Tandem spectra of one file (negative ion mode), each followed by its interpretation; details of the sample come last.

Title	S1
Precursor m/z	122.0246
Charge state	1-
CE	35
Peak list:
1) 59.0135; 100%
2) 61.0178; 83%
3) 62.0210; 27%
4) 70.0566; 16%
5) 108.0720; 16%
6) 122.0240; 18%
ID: Ion formula probably C6H4NO2-. Elutes at 14.1 min.

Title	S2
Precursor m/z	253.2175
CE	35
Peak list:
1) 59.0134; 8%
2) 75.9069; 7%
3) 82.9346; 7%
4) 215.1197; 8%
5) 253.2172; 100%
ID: Ion formula probably C16H29O2-. Elutes at 14.1 min.

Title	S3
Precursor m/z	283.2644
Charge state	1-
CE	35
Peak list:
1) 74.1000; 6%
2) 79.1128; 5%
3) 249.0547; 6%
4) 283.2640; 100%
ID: Ion formula probably C18H35O2-. Elutes at 14.1 min.

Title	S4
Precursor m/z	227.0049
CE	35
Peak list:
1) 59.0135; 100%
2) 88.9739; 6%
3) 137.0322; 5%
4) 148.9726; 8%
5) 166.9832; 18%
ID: Precursor loses C2H4O2 to 166.9832. Candidate ion formulas, none certain: C6H11O5S2- (score 0.59, explains 79%). Top candidate: [M-H]- of C6H12O5S2. Under C6H11O5S2-: main product ions: 166.9832 C4H7O3S2-, 148.9726 C4H5O2S2-, 59.0135 C2H3O2-. Elutes at 14.1 min.

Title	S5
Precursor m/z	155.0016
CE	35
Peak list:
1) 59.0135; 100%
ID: Ion formula probably C3H7O5S-. The call may need more than this one scan. Confidence 0.83. Elutes at 14.1 min.
Chance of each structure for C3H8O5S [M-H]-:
LLQ, O=S(=O)(O)CC(O)CO 45%
2,2-dihydroxypropane-1-sulfonic acid, CC(O)(O)CS(=O)(=O)O 3%
other 52%
Assigned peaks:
59.0135 C2H3O2- (CH4O3S lost)

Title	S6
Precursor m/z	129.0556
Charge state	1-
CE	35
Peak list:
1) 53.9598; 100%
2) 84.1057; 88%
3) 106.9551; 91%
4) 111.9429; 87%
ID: Ion formula probably C6H9O3-. This scan alone may not settle the call. Some main peaks are unassigned, so the spectrum may be mixed. Elutes at 14.1 min.

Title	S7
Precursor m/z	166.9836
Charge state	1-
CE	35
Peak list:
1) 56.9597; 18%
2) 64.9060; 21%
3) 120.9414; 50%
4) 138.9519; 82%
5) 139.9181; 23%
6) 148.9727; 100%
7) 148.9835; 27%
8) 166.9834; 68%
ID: Reads as inorganic or metal-containing ion. This scan alone may not settle the call. Confidence 0.78. Elutes at 14.1 min.

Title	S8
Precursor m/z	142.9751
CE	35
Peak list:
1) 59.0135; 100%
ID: Ion formula probably C2H4ClO5-. Another ion of the same compound would help confirm this. Confidence 0.80. The spectrum may be mixed. Elutes at 14.1 min.

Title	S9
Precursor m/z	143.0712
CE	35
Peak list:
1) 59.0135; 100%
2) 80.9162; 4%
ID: Likely formula C7H12O3 ([M-H]-, ion C7H11O3-). Confidence 0.88. The spectrum may be mixed. Elutes at 14.2 min.
Assigned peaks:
59.0135 C2H3O2- (C5H8O lost)

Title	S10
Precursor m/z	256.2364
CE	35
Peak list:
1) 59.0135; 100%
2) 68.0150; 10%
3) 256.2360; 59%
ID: Likely formula C16H32O2 ([M-H]-, ion C16H31O2-). The selected precursor is its M+1 isotope peak. Confidence 0.88. Elutes at 14.1 min.

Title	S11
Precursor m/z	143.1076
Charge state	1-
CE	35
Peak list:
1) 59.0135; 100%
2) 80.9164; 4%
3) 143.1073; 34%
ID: Likely formula C8H16O2 ([M-H]-, ion C8H15O2-). Confidence 0.76. Elutes at 14.1 min.
Chance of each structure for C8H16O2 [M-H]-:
Hexyl acetate, CCCCCCOC(C)=O 25%
other 75%
Assigned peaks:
143.1073 C8H15O2- (precursor)
59.0135 C2H3O2- (C6H12 lost)

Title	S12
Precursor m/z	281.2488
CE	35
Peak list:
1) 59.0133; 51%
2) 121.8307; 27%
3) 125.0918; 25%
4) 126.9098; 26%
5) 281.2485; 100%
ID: Composition C18H33O2-; not identified further. Elutes at 14.1 min.

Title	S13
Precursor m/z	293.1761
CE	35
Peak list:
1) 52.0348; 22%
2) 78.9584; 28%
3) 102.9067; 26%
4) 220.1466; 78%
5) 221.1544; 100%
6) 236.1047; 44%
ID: Candidate ion formulas, none certain: C17H25O4- (score 0.81, explains 63%). Elutes at 14.1 min.

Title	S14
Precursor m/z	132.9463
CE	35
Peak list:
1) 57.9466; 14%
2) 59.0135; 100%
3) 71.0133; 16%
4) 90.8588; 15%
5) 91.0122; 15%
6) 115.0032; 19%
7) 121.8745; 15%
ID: Unassigned. Elutes at 14.1 min.

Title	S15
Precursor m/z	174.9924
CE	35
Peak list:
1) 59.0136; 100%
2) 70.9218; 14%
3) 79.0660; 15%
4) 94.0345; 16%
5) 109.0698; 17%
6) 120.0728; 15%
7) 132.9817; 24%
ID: Precursor loses C2H2O to 132.9817. Elutes at 14.1 min.

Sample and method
Source: Vibrio cholerae
MS platform: Thermo Fusion Orbitrap
Method: hilic neg
Material: bacterial cells
Strain: N16961 background
Run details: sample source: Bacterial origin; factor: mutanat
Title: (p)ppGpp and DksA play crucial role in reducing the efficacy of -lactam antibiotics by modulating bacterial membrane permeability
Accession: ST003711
